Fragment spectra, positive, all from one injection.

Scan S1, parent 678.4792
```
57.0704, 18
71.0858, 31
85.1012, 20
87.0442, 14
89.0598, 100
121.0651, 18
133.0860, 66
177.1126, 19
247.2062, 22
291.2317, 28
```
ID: [M+NH4]+ of C35H64O11; a weak lead is CC(C)CCCCCCc1ccc(OCCOCCOCCOCCOCCOCCOCCOCCOCCOCCO)cc1 or something close to it. Estimated probability 0.52. Observed at 284 s.
Possible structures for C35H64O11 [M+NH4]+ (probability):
CCCCCCCCCc1ccc(OCCOCCOCCOCCOCCOCCOCCOCCOCCOCCO)cc1: 0.29
CCCCCCC(C)(C)c1ccc(OCCOCCOCCOCCOCCOCCOCCOCCOCCOCCO)cc1: 0.14
CC(C)C(C)CC(C)(C)c1ccc(OCCOCCOCCOCCOCCOCCOCCOCCOCCOCCO)cc1: 0.06
CC(C)CCCCCCc1ccc(OCCOCCOCCOCCOCCOCCOCCOCCOCCOCCO)cc1: 0.03
none of these: 0.48
Annotated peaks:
57.0704 C4H9+
71.0858 C5H11+
85.1012 C6H13+
87.0442 C4H7O2+
89.0598 C4H9O2+
121.0651 C8H9O+
133.0860 C6H13O3+
177.1126 C8H17O4+
247.2062 C17H27O+
291.2317 C19H31O2+

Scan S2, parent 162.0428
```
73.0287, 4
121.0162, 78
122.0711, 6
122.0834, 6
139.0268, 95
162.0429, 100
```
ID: Likely calcium adduct ion: CaC2H10N4O2+. Estimated probability 0.67. Observed at 283 s.

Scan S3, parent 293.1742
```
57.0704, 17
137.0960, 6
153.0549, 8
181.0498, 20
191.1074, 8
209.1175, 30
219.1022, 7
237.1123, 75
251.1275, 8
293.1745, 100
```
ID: Ion C17H25O4+, likely [M+H]+ of C17H24O4; structure open. Estimated probability 0.80. Observed at 272 s.
Annotated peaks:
57.0704 C4H9+
137.0960 C9H13O+
153.0549 C8H9O3+
181.0498 C9H9O4+
191.1074 C12H15O2+
209.1175 C12H17O3+
219.1022 C13H15O3+
237.1123 C13H17O4+
251.1275 C14H19O4+
293.1745 C17H25O4+ precursor

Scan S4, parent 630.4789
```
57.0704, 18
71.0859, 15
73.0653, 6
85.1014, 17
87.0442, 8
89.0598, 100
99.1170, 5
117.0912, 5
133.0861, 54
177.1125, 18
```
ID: [M+NH4]+ of C31H64O11; a weak lead is CCCCCCCCCCCOCCOCCOCCOCCOCCOCCOCCOCCOCCOCCO or something close to it. Estimated probability 0.61. Observed at 276 s.
Possible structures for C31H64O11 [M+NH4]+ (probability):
CCCCCCCCCCCOCCOCCOCCOCCOCCOCCOCCOCCOCCOCCO: 0.61
none of these: 0.39
Annotated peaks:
57.0704 C4H9+
71.0859 C5H11+
73.0653 C4H9O+
85.1014 C6H13+
87.0442 C4H7O2+
89.0598 C4H9O2+
99.1170 C7H15+
117.0912 C6H13O2+
133.0861 C6H13O3+
177.1125 C8H17O4+

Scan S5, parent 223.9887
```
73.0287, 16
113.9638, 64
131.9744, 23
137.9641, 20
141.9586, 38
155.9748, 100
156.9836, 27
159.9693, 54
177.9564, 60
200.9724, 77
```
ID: Likely inorganic or metal-containing ion. Estimated probability 0.80. Observed at 265 s.

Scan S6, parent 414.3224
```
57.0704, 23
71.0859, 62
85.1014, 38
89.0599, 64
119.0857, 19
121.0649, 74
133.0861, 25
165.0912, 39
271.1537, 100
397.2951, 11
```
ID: [M+NH4]+ of C23H40O5; a weak lead is nonoxynol 4, CCCCCCCCCc1ccc(OCCOCCOCCOCCO)cc1 or something close to it. Estimated probability 0.51. Observed at 285 s.
Possible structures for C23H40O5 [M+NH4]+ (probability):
CCCCCCC(C)(C)c1ccc(OCCOCCOCCOCCO)cc1: 0.30
nonoxynol 4, CCCCCCCCCc1ccc(OCCOCCOCCOCCO)cc1: 0.19
none of these: 0.51
Annotated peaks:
57.0704 C4H9+
71.0859 C5H11+
85.1014 C6H13+
119.0857 C9H11+
121.0649 C8H9O+
165.0912 C10H13O2+
271.1537 C14H23O5+
397.2951 C23H41O5+

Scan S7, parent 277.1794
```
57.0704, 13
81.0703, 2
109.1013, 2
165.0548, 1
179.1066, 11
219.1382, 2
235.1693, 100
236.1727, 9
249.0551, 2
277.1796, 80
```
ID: [M+H]+ of C17H24O3; a weak lead is (2,6-ditert-butyl-4-formylphenyl) acetate, CC(=O)Oc1c(C(C)(C)C)cc(C=O)cc1C(C)(C)C or something close to it. Estimated probability 0.50. Observed at 270 s.
Possible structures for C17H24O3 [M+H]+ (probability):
(2,6-ditert-butyl-4-formylphenyl) acetate, CC(=O)Oc1c(C(C)(C)C)cc(C=O)cc1C(C)(C)C: 0.27
(2,4-ditert-butyl-6-formylphenyl) acetate, CC(=O)Oc1c(C=O)cc(C(C)(C)C)cc1C(C)(C)C: 0.05
(3,6-ditert-butyl-2-formylphenyl) acetate, CC(=O)Oc1c(C(C)(C)C)ccc(C(C)(C)C)c1C=O: 0.03
CC(=O)OC=C1C=C(C(C)(C)C)C(=O)C(C(C)(C)C)=C1: 0.03
none of these: 0.62
Annotated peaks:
57.0704 C4H9+
179.1066 C11H15O2+
235.1693 C15H23O2+
277.1796 C17H25O3+ precursor

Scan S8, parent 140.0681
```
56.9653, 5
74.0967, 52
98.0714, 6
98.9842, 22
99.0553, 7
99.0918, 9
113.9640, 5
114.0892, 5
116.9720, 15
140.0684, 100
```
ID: By mass alone: 99.0553 C4H7N2O+, 98.0714 C4H8N3+. Observed at 271 s.

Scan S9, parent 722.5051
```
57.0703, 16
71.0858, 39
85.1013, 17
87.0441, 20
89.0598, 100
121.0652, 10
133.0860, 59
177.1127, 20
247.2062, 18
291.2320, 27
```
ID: [M+NH4]+ of C37H68O12; a weak lead is CCCCCCCCCc1ccc(OCCOCCOCCOCCOCCOCCOCCOCCOCCOCCOCCO)cc1 or something close to it. Estimated probability 0.53. Observed at 283 s.
Possible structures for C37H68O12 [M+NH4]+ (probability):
CCCCCCCCCc1ccc(OCCOCCOCCOCCOCCOCCOCCOCCOCCOCCOCCO)cc1: 0.37
CCCCCCC(C)(C)c1ccc(OCCOCCOCCOCCOCCOCCOCCOCCOCCOCCOCCO)cc1: 0.11
CCC(C)CCC(CC)c1ccc(OCCOCCOCCOCCOCCOCCOCCOCCOCCOCCOCCO)cc1: 0.06
none of these: 0.46
Annotated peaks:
57.0703 C4H9+
71.0858 C5H11+
85.1013 C6H13+
87.0441 C4H7O2+
89.0598 C4H9O2+
121.0652 C8H9O+
133.0860 C6H13O3+
177.1127 C8H17O4+
247.2062 C17H27O+
291.2320 C19H31O2+

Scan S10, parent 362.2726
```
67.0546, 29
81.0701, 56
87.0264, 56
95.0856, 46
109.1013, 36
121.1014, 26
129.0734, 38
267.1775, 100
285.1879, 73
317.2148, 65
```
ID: Ion C19H40NO3S+, likely [M+NH4]+ of C19H36O3S; structure open. Estimated probability 0.78. Observed at 269 s.
Annotated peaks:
67.0546 C5H7+
81.0701 C6H9+
87.0264 C4H7S+
95.0856 C7H11+
109.1013 C8H13+
121.1014 C9H13+
129.0734 C7H13S+
267.1775 C16H27OS+
285.1879 C16H29O2S+
317.2148 C17H33O3S+

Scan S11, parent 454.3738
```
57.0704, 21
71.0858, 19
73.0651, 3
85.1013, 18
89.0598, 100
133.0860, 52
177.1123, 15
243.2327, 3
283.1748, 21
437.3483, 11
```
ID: [M+NH4]+ of C23H48O7; a weak lead is CCCCCCCCCCCOCCOCCOCCOCCOCCOCCO or something close to it. Estimated probability 0.67. Observed at 279 s.
Possible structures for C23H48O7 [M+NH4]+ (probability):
CCCCCCCCCCCOCCOCCOCCOCCOCCOCCO: 0.67
none of these: 0.33
Annotated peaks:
57.0704 C4H9+
71.0858 C5H11+
85.1013 C6H13+
89.0598 C4H9O2+
133.0860 C6H13O3+
177.1123 C8H17O4+
283.1748 C12H27O7+
437.3483 C23H49O7+

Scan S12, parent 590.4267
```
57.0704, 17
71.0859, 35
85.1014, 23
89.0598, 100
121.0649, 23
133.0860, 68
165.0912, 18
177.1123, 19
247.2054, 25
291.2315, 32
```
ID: [M+NH4]+ of C31H56O9; a weak lead is CCCCCCCCCc1ccc(OCCOCCOCCOCCOCCOCCOCCOCCO)cc1 or something close to it. Estimated probability 0.52. Observed at 285 s.
Possible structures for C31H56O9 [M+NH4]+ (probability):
CCCCCCCCCc1ccc(OCCOCCOCCOCCOCCOCCOCCOCCO)cc1: 0.30
CCCCCCC(C)(C)c1ccc(OCCOCCOCCOCCOCCOCCOCCOCCO)cc1: 0.20
none of these: 0.50
Annotated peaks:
57.0704 C4H9+
71.0859 C5H11+
85.1014 C6H13+
121.0649 C8H9O+
165.0912 C10H13O2+
247.2054 C17H27O+
291.2315 C19H31O2+

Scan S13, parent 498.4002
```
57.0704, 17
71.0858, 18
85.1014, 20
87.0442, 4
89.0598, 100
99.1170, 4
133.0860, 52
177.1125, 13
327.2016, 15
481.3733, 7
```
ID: [M+NH4]+ of C25H52O8; a weak lead is CCCCCCCCCCCOCCOCCOCCOCCOCCOCCOCCO or something close to it. Likely class: Organooxygen compounds. Estimated probability 0.55. Observed at 278 s.
Possible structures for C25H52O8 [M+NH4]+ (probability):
CCCCCCCCCCCOCCOCCOCCOCCOCCOCCOCCO: 0.55
none of these: 0.45
Annotated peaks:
57.0704 C4H9+
71.0858 C5H11+
85.1014 C6H13+
87.0442 C4H7O2+
89.0598 C4H9O2+
133.0860 C6H13O3+
177.1125 C8H17O4+
327.2016 C14H31O8+
481.3733 C25H53O8+

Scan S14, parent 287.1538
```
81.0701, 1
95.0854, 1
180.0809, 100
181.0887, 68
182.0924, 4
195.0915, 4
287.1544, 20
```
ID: Ion C20H19N2+, likely [M+H]+ of C20H18N2; structure open. Estimated probability 0.72. Observed at 285 s.
Annotated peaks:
180.0809 C13H10N+
181.0887 C13H11N+•
287.1544 C20H19N2+ precursor

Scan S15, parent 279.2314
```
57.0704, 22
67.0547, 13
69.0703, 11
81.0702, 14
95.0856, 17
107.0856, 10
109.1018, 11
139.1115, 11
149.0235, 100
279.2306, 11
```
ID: Composition C18H31O2+; not identified further. Observed at 283 s.

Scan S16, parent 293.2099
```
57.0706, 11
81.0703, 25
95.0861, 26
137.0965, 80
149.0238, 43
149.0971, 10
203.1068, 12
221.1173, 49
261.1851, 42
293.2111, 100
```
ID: Ion formula probably C18H29O3+. Estimated probability 0.79. Observed at 266 s.
Annotated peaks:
57.0706 C4H9+
81.0703 C6H9+
95.0861 C7H11+
137.0965 C9H13O+
149.0971 C10H13O+
221.1173 C13H17O3+
261.1851 C17H25O2+
293.2111 C18H29O3+ precursor

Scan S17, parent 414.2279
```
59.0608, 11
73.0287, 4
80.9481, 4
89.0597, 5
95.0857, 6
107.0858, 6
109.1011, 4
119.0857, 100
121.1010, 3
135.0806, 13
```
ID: Ion formula probably C24H32NO5+. Estimated probability 0.67. Observed at 274 s.
Annotated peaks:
73.0287 C3H5O2+
95.0857 C7H11+
107.0858 C8H11+
109.1011 C8H13+
119.0857 C9H11+
135.0806 C9H11O+

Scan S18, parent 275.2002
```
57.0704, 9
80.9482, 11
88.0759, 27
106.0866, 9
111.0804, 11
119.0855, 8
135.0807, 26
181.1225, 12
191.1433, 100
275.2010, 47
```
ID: Ion formula probably C18H27O2+. Possibly formed in the source. Estimated probability 0.56. Observed at 275 s.
Annotated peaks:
57.0704 C4H9+
111.0804 C7H11O+
119.0855 C9H11+
135.0807 C9H11O+
181.1225 C11H17O2+
191.1433 C13H19O+
275.2010 C18H27O2+ precursor

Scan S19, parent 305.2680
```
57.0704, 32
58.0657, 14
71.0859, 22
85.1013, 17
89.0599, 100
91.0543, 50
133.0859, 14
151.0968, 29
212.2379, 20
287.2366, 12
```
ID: [M+H]+ of C17H36O4; a weak lead is 2-[2-(2-undecoxyethoxy)ethoxy]ethanol, CCCCCCCCCCCOCCOCCOCCO or something close to it. Likely class: Organooxygen compounds. Estimated probability 0.62. Observed at 281 s.
Possible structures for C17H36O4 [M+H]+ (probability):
2-[2-(2-undecoxyethoxy)ethoxy]ethanol, CCCCCCCCCCCOCCOCCOCCO: 0.62
none of these: 0.38
Annotated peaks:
57.0704 C4H9+
71.0859 C5H11+
85.1013 C6H13+
91.0543 C7H7+
151.0968 C6H15O4+

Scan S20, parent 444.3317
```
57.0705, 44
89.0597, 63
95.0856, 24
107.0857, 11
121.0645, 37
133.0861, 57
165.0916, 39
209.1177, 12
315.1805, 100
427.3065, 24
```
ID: Tentatively CC(C)(C)CC(C)(C)c1ccc(OCCOCCOCCOCCOCCO)cc1 (C24H42O6, [M+NH4]+). Estimated probability 0.55. Observed at 270 s.
Possible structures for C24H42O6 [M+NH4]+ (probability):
CC(C)(C)CC(C)(C)c1ccc(OCCOCCOCCOCCOCCO)cc1: 0.55
none of these: 0.45
Annotated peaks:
57.0705 C4H9+
95.0856 C7H11+
107.0857 C8H11+
121.0645 C8H9O+
165.0916 C10H13O2+
209.1177 C12H17O3+
315.1805 C16H27O6+
427.3065 C24H43O6+

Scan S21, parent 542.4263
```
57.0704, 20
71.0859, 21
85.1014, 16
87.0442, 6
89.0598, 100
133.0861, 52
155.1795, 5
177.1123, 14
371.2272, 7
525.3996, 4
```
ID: [M+NH4]+ of C27H56O9; a weak lead is CCCCCCCCCCCOCCOCCOCCOCCOCCOCCOCCOCCO or something close to it. Estimated probability 0.61. Observed at 278 s.
Possible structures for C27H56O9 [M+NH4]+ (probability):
CCCCCCCCCCCOCCOCCOCCOCCOCCOCCOCCOCCO: 0.61
none of these: 0.39
Annotated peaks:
57.0704 C4H9+
71.0859 C5H11+
85.1014 C6H13+
87.0442 C4H7O2+
89.0598 C4H9O2+
133.0861 C6H13O3+
155.1795 C11H23+
177.1123 C8H17O4+
371.2272 C16H35O9+
525.3996 C27H57O9+

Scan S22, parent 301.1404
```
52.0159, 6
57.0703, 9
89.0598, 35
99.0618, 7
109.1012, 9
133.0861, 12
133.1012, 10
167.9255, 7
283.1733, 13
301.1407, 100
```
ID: Ion C16H22NaO4+, likely [M+Na]+ of C16H22O4; structure open. Estimated probability 0.73. Observed at 280 s.
Annotated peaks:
57.0703 C4H9+
109.1012 C8H13+
133.1012 C10H13+
301.1407 C16H22NaO4+ precursor

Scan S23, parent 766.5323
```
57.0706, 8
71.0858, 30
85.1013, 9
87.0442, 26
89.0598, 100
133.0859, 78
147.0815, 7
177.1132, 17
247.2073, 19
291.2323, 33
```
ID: [M+NH4]+ of C39H72O13; a weak lead is CCCCCCCCCc1ccc(OCCOCCOCCOCCOCCOCCOCCOCCOCCOCCOCCOCCO)cc1 or something close to it. Likely class: Phenol ethers. Estimated probability 0.53. Observed at 282 s.
Possible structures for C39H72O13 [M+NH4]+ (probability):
CCCCCCCCCc1ccc(OCCOCCOCCOCCOCCOCCOCCOCCOCCOCCOCCOCCO)cc1: 0.34
CCCCCCC(C)(C)c1ccc(OCCOCCOCCOCCOCCOCCOCCOCCOCCOCCOCCOCCO)cc1: 0.10
CCC(C)CCC(CC)c1ccc(OCCOCCOCCOCCOCCOCCOCCOCCOCCOCCOCCOCCO)cc1: 0.06
CCCCC(CCCC)c1ccc(OCCOCCOCCOCCOCCOCCOCCOCCOCCOCCOCCOCCO)cc1: 0.03
none of these: 0.47
Annotated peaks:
57.0706 C4H9+
71.0858 C5H11+
85.1013 C6H13+
87.0442 C4H7O2+
89.0598 C4H9O2+
133.0859 C6H13O3+
147.0815 C10H11O+
177.1132 C8H17O4+
291.2323 C19H31O2+

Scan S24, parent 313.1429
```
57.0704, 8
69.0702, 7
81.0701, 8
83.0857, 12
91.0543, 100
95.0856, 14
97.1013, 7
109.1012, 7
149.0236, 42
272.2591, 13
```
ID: [M+H]+ of C19H20O4; probably Benzyl butyl phthalate, CCCCOC(=O)c1ccccc1C(=O)OCc1ccccc1 or a near isomer. Estimated probability 0.89. Observed at 278 s.
Possible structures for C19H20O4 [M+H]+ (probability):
Benzyl butyl phthalate, CCCCOC(=O)c1ccccc1C(=O)OCc1ccccc1: 0.89
none of these: 0.11
Annotated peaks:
57.0704 C4H9+
69.0702 C5H9+
81.0701 C6H9+
83.0857 C6H11+
91.0543 C7H7+
95.0856 C7H11+
97.1013 C7H13+
109.1012 C8H13+
149.0236 C8H5O3+

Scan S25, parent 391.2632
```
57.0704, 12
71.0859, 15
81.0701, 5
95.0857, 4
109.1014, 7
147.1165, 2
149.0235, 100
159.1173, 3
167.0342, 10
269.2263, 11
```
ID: By mass alone: 109.1014 C8H13+, 71.0859 C5H11+, 57.0704 C4H9+. Observed at 281 s.

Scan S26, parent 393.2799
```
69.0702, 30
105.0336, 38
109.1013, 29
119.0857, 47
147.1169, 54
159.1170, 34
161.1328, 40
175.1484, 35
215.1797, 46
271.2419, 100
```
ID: Ion formula probably C27H37O2+. Estimated probability 0.56. Observed at 268 s.
Annotated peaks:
69.0702 C5H9+
105.0336 C7H5O+
109.1013 C8H13+
119.0857 C9H11+
147.1169 C11H15+
159.1170 C12H15+
161.1328 C12H17+
175.1484 C13H19+
215.1797 C16H23+
271.2419 C20H31+

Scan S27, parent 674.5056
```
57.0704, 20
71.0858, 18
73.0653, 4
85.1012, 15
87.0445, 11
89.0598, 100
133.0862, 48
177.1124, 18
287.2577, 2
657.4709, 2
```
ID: [M+NH4]+ of C33H68O12; a weak lead is CCCCCCCCCCCOCCOCCOCCOCCOCCOCCOCCOCCOCCOCCOCCO or something close to it. Likely class: Organooxygen compounds. Estimated probability 0.66. Observed at 275 s.
Possible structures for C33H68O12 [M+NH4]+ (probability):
CCCCCCCCCCCOCCOCCOCCOCCOCCOCCOCCOCCOCCOCCOCCO: 0.66
none of these: 0.34
Annotated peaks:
57.0704 C4H9+
71.0858 C5H11+
73.0653 C4H9O+
85.1012 C6H13+
87.0445 C4H7O2+
89.0598 C4H9O2+
133.0862 C6H13O3+
177.1124 C8H17O4+

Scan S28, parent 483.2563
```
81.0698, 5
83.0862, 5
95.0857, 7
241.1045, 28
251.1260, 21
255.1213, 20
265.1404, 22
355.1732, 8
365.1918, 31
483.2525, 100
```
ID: By mass alone: 95.0857 C7H11+, 83.0862 C6H11+, 81.0698 C6H9+. Observed at 266 s.

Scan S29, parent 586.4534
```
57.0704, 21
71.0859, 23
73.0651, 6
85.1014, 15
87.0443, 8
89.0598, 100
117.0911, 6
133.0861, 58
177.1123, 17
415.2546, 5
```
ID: [M+NH4]+ of C29H60O10; a weak lead is CCCCCCCCCCCOCCOCCOCCOCCOCCOCCOCCOCCOCCO or something close to it. Estimated probability 0.62. Observed at 277 s.
Possible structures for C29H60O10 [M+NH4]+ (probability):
CCCCCCCCCCCOCCOCCOCCOCCOCCOCCOCCOCCOCCO: 0.62
none of these: 0.38
Annotated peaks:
57.0704 C4H9+
71.0859 C5H11+
73.0651 C4H9O+
85.1014 C6H13+
87.0443 C4H7O2+
89.0598 C4H9O2+
117.0911 C6H13O2+
133.0861 C6H13O3+
177.1123 C8H17O4+
415.2546 C18H39O10+

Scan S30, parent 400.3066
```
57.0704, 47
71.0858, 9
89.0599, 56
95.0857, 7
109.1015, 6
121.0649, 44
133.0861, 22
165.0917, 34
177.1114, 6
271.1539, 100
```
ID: [M+NH4]+ of C22H38O5, probably Triton X-45(n=4), CC(C)(C)CC(C)(C)c1ccc(OCCOCCOCCOCCO)cc1. Estimated probability 0.77. Observed at 270 s.
Possible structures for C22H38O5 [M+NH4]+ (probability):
Triton X-45(n=4), CC(C)(C)CC(C)(C)c1ccc(OCCOCCOCCOCCO)cc1: 0.77
none of these: 0.23
Annotated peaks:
57.0704 C4H9+ (*C(C)(C)C)
71.0858 C5H11+ (*CC(C)(C)C)
95.0857 C7H11+
109.1015 C8H13+
121.0649 C8H9O+
165.0917 C10H13O2+
271.1539 C14H23O5+ (*c1ccc(OCCOCCOCCOCCO)cc1)

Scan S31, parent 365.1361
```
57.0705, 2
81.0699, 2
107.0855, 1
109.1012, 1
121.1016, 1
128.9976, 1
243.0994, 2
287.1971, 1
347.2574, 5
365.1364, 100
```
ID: Ion formula probably C20H22NaO5+. Estimated probability 0.62. Observed at 272 s.
Possible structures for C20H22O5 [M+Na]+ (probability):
COc1cc2cc(c1OC)Oc1ccc(cc1)CCCOC(=O)CC2: 0.09
Myricatomentogenin, COc1c2ccc(c1O)CCCCC(=O)CCc1ccc(O)c(c1)O2: 0.06
COc1cc2cc(c1OC)Oc1ccc(cc1)CCC(=O)OCCC2: 0.04
Hydroxygaleon, COc1cc2ccc1Oc1cc(ccc1O)C(O)CC(=O)CCCC2: 0.04
none of these: 0.77
Annotated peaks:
57.0705 C4H9+
81.0699 C6H9+
107.0855 C8H11+
109.1012 C8H13+
121.1016 C9H13+
243.0994 C13H16NaO3+
365.1364 C20H22NaO5+ precursor

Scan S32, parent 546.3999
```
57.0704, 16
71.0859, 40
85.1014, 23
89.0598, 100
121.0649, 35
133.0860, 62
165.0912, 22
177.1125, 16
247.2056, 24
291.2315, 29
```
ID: [M+NH4]+ of C29H52O8; a weak lead is CCCCCCCCCc1ccc(OCCOCCOCCOCCOCCOCCOCCO)cc1 or something close to it. Estimated probability 0.52. Observed at 285 s.
Possible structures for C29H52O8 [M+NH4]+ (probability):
CCCCCCCCCc1ccc(OCCOCCOCCOCCOCCOCCOCCO)cc1: 0.22
CCCCCCC(C)(C)c1ccc(OCCOCCOCCOCCOCCOCCOCCO)cc1: 0.18
none of these: 0.60
Annotated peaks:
57.0704 C4H9+
71.0859 C5H11+
85.1014 C6H13+
121.0649 C8H9O+
165.0912 C10H13O2+
247.2056 C17H27O+
291.2315 C19H31O2+

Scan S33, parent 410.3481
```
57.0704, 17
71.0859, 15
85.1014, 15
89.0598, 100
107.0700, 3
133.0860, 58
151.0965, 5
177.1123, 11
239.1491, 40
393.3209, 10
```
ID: [M+NH4]+ of C21H44O6; a weak lead is 2-[2-[2-[2-(2-undecoxyethoxy)ethoxy]ethoxy]ethoxy]ethanol, CCCCCCCCCCCOCCOCCOCCOCCOCCO or something close to it. Estimated probability 0.58. Observed at 279 s.
Possible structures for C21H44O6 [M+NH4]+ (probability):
2-[2-[2-[2-(2-undecoxyethoxy)ethoxy]ethoxy]ethoxy]ethanol, CCCCCCCCCCCOCCOCCOCCOCCOCCO: 0.58
CC(C)CCCCCCCCOCCOCCOCCOCCOCCO: 0.06
CCCCCCCC(C)CCOCCOCCOCCOCCOCCO: 0.05
CCC(C)CCCCCCCOCCOCCOCCOCCOCCO: 0.05
none of these: 0.26
Annotated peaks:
57.0704 C4H9+
71.0859 C5H11+
85.1014 C6H13+
151.0965 C6H15O4+
239.1491 C10H23O6+
393.3209 C21H45O6+

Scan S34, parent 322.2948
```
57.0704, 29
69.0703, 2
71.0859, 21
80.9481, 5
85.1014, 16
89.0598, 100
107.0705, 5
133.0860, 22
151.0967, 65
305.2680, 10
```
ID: [M+NH4]+ of C17H36O4; probably 2-[2-(2-undecoxyethoxy)ethoxy]ethanol, CCCCCCCCCCCOCCOCCOCCO or a near isomer. Likely class: Organooxygen compounds. Estimated probability 0.72. Observed at 281 s.
Possible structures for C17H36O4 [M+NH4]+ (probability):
2-[2-(2-undecoxyethoxy)ethoxy]ethanol, CCCCCCCCCCCOCCOCCOCCO: 0.72
none of these: 0.28
Annotated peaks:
57.0704 C4H9+
71.0859 C5H11+
85.1014 C6H13+
107.0705 C4H11O3+
151.0967 C6H15O4+
305.2680 C17H37O4+

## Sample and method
Source given for the study: environmental samples
Acquired on: Q Exactive
Preparation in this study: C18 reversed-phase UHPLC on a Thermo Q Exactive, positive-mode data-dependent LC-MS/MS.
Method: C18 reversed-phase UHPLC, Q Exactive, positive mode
Project: EMP 500 Metabolomics
